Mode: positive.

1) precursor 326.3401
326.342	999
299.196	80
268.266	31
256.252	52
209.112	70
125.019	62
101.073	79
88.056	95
Best ion formula, uncertain: C21H44NO+. This scan alone may not settle the call. Elutes at 541 s.

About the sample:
Sample origin: Staphylococcus epidermidis
MS platform: maXis
This injection: material: bacterial culture supernatant extract; medium: Tryptic Soy Broth; setting: healthy human skin isolate; extract: methanol
Project: Staphylococcus healthy skin isolates
Repository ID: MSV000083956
